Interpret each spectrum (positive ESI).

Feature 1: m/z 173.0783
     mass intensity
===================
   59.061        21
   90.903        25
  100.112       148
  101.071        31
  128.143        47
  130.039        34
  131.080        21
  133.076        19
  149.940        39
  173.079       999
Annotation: Reads as inorganic or metal-containing ion. A better scan would help confirm this. Observed at 10.1 min.

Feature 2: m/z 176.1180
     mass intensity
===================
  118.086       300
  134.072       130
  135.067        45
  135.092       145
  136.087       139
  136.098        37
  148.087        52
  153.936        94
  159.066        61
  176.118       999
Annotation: Ion formula probably C10H14N3+. A better scan would help confirm this. Observed at 10.1 min.

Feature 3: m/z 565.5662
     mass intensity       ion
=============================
  281.295       338 C18H37N2+
  282.278       947 C18H36NO+
  283.283        49
  299.305       216 C18H39N2O+
  309.325       311 C20H41N2+
  310.309       999
  327.337       158 C20H43N2O+
  510.581        42
  565.566        83 precursor
Annotation: Ion formula C36H73N2O2+; adduct and structure open. Likely class: Fatty Acyls. Observed at 10.2 min.

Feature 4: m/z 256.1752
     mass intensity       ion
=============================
   64.092        52
   79.021        54
   89.060       999 C4H9O2+
  129.988        72
  133.086       516 C6H13O3+
  177.112       117 C8H17O4+
  239.149       485 C10H23O6+
Annotation: Likely pentaethylene glycol, OCCOCCOCCOCCOCCO or a close isomer (C10H22O6, [M+NH4]+). Likely class: Organooxygen compounds. Observed at 10.2 min.
Chance of each structure for C10H22O6 [M+NH4]+: pentaethylene glycol, OCCOCCOCCOCCOCCO 0.45 | not listed 0.55

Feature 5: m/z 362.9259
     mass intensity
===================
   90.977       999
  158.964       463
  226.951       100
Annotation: Reads as salt cluster ion (C5H5O10Na6+). Observed at 10.3 min.

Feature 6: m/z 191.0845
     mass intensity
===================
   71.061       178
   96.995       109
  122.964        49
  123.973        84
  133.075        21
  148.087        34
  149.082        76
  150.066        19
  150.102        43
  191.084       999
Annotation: Formula: undetermined. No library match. Observed at 10.1 min.

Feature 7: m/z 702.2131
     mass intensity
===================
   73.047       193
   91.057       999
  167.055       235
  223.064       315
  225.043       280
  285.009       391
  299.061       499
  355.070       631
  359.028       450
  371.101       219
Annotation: Reads as siloxane background ion. Observed at 10.5 min.

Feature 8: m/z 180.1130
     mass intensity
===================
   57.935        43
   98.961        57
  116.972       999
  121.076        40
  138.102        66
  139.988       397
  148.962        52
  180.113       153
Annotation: Ion formula C9H14N3O+; adduct and structure open. Another ion of the same compound would help confirm this. Some main peaks are unassigned, so the spectrum may be mixed. Observed at 10.3 min.

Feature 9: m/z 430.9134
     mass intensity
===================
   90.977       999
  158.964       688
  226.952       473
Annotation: Reads as salt cluster ion (C6H6O12Na7+). Observed at 10.2 min.

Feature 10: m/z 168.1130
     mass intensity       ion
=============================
   59.061       469 C2H7N2+
   84.960       476
   86.060       357 C4H8NO+
  109.076       750 C6H9N2+
  125.082       999
  126.066       650 C5H8N3O+
  126.077       370
  126.102       714 C6H12N3+
  127.087       337 C6H11N2O+
  168.113       726 precursor
Annotation: Ion formula C8H14N3O+; adduct and structure open. Observed at 9.9 min.

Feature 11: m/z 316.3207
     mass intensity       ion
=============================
   57.071        65   C4H9+
   80.948       126
  106.086       213 C4H12NO2+
  163.873        57
  316.321       999 precursor
Annotation: Ion formula C19H42NO2+; adduct and structure open. Observed at 10.2 min.
Chance of each structure for C19H38O2 [M+NH4]+: FA 19:0, CCCCCCCCCCCCCCCCCCC(=O)O 0.30 | Methyl stearate, CCCCCCCCCCCCCCCCCC(=O)OC 0.11 | not listed 0.59

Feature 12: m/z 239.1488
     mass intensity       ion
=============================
   62.890        44
   89.060       999 C4H9O2+
   90.976       134
   96.941        54
  133.086       319 C6H13O3+
  140.885        49
  195.123        59 C8H19O5+
Annotation: [M+H]+ of C10H22O6, probably pentaethylene glycol, OCCOCCOCCOCCOCCO. Likely class: Organooxygen compounds. Observed at 10.6 min.
Chance of each structure for C10H22O6 [M+H]+: pentaethylene glycol, OCCOCCOCCOCCOCCO 0.79 | not listed 0.21

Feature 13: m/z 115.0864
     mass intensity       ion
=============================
   56.050       259  C3H6N+
   59.061       445 C2H7N2+
   60.045        76 C2H6NO+
   70.065       144  C4H8N+
   71.029        72
   72.081       415 C4H10N+
   73.076       999 C3H9N2+
   74.060       143 C3H8NO+
   74.097       121
  115.087       122 precursor
Annotation: Ion C5H11N2O+, likely [M+H]+ of C5H10N2O; structure open. Observed at 10.1 min.
Chance of each structure for C5H10N2O [M+H]+: N-(1-aminopropylidene)acetamide, CCC(N)=NC(C)=O 0.12 | N-ethanimidoyl-N-methylacetamide, CC(=N)N(C)C(C)=O 0.05 | not listed 0.83

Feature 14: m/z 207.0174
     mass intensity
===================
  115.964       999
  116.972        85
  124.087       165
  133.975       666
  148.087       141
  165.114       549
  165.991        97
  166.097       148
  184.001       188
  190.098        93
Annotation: Formula: undetermined. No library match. Observed at 10.0 min.

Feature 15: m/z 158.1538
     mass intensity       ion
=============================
   57.070        88   C4H9+
   59.061        30
   90.977       373
   99.055        29
  102.091       388 C5H12NO+
  117.959        27
  139.068        29
  158.154       999 precursor
Annotation: Ion C9H20NO+, likely [M+H]+ of C9H19NO; structure open. Observed at 10.1 min.

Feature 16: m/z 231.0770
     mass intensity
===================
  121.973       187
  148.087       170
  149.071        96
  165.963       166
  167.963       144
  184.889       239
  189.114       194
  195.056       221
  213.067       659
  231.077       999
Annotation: Neutral losses: H2O to 213.067, 2 H2O to 195.056. Formula: undetermined. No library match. Observed at 10.0 min.

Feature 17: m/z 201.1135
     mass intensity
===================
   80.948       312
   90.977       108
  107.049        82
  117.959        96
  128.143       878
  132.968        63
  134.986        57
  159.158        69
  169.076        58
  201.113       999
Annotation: Formula: undetermined. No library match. Observed at 9.9 min.

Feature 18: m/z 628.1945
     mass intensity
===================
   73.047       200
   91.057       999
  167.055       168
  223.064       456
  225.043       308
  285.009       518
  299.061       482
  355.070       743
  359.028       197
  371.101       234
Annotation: Reads as siloxane background ion. Observed at 10.1 min.

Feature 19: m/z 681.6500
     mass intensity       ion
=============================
  100.112       733 C6H14N+
  117.139        95 C6H17N2+
  135.834        59
  364.358       219 C24H46NO+
  381.385       999 C24H49N2O+
  382.385        80
  434.708        62
  587.691        60
  645.633       509
  646.630        79
Annotation: Tentatively CCCCCCC(O)CCCCCCCCCCC(=O)NCCCCCCNC(=O)CCCCCCCCCCC(O)CCCCCC or a related isomer (C42H84N2O4, [M+H]+). Observed at 10.0 min.
Chance of each structure for C42H84N2O4 [M+H]+: CCCCCCC(O)CCCCCCCCCCC(=O)NCCCCCCNC(=O)CCCCCCCCCCC(O)CCCCCC 0.58 | not listed 0.42

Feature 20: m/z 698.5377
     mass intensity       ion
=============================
   86.097        83
   89.060       118 C4H9O2+
  133.086        80 C6H13O3+
  146.982        71
  311.293       999 C20H39O2+
  312.297       101
  514.459        82
  515.461        81
  639.454        64
Annotation: Likely CCCCCCCCCCCCCCCCCC(=O)OCCOCCOCCOCCOCCOCCOCCOCCOCCO or a close isomer (C36H72O11, [M+NH4]+). Observed at 10.0 min.
Chance of each structure for C36H72O11 [M+NH4]+: CCCCCCCCCCCCCCCCCC(=O)OCCOCCOCCOCCOCCOCCOCCOCCOCCO 0.72 | not listed 0.28

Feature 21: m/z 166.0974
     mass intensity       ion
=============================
   59.061        46 C2H7N2+
   83.060       333 C4H7N2+
  107.060        56 C6H7N2+
  124.087       999 C6H10N3+
  125.071       101 C6H9N2O+
  125.082       378
  148.087       202 C8H10N3+
  149.071        59 C8H9N2O+
  166.097       503 precursor
Annotation: Ion C8H12N3O+, likely [M+H]+ of C8H11N3O; structure open. Observed at 10.6 min.
Chance of each structure for C8H11N3O [M+H]+: N-(2,5-dimethylpyrimidin-4-yl)acetamide, CC(=O)Nc1nc(C)ncc1C (in silico) 0.09 | CC(=O)Nc1cnc(C)nc1C (in silico) 0.04 | CC(=O)Nc1nc(C)cnc1C (in silico) 0.04 | not listed 0.83

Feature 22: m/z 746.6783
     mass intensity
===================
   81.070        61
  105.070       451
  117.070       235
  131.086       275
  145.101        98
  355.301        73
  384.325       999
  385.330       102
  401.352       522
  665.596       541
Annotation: Formula: undetermined. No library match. Observed at 10.0 min.

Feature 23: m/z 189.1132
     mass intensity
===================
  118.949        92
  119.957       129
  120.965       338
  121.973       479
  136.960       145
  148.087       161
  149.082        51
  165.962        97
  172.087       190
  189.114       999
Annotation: Ion formula probably C10H13N4+. A better scan would help confirm this. Observed at 10.4 min.

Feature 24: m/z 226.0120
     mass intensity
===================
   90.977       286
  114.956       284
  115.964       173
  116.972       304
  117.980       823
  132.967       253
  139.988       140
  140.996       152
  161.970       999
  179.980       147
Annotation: Reads as inorganic or metal-containing ion. Observed at 10.5 min.

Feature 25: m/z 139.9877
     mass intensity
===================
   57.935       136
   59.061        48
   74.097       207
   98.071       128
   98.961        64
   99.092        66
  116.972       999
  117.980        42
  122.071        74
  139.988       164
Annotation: Reads as nickel adduct ion (NiC4H6N2+). Observed at 10.3 min.

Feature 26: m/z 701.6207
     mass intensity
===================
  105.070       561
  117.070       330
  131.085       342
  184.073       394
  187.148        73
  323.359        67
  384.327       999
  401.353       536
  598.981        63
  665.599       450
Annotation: Neutral losses: 2 H2O to 665.599. Tentative formulas, best first: C44H81N2O4+ 0.11. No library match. Observed at 10.0 min.

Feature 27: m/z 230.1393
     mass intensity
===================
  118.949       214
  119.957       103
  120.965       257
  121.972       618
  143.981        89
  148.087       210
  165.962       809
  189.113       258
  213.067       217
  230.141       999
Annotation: Ion formula probably C12H16N5+. Another ion of the same compound would help confirm this. Some main peaks are unassigned, so the spectrum may be mixed. Observed at 10.4 min.

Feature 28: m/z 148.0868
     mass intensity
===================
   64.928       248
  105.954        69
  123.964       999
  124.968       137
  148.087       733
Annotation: Ion formula probably C8H10N3+. The call may need more than this one scan. Some main peaks are unassigned, so the spectrum may be mixed. Observed at 10.3 min.

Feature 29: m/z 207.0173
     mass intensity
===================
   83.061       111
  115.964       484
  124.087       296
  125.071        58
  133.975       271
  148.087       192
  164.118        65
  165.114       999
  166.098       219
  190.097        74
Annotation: Formula: undetermined. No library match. Observed at 10.5 min.

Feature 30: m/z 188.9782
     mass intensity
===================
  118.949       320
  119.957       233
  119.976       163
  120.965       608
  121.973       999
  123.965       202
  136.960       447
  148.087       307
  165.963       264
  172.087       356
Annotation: Reads as inorganic or metal-containing ion. Observed at 10.3 min.

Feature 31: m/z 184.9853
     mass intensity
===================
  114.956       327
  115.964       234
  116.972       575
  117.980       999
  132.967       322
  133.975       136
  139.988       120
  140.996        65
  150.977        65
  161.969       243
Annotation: Reads as inorganic or metal-containing ion. Observed at 10.2 min.

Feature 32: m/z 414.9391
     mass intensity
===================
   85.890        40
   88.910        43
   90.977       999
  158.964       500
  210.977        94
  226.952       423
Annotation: Reads as inorganic or metal-containing ion. Observed at 10.2 min.

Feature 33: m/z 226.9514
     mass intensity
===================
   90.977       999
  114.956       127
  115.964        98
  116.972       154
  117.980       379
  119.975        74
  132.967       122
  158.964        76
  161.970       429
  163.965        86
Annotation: Reads as inorganic or metal-containing ion. Observed at 10.2 min.

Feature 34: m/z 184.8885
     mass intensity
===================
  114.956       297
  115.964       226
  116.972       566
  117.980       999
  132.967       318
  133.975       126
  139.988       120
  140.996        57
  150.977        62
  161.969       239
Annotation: Reads as inorganic or metal-containing ion. Observed at 10.3 min.

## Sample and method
Organism or sample type: Homo sapiens
MS platform: Q Exactive
Sample: extract: 80% ethanol; material: serum (NIST SRM 1950); method: Luna 1.6 um C18 PS; dose: dilution factor 25
Dataset: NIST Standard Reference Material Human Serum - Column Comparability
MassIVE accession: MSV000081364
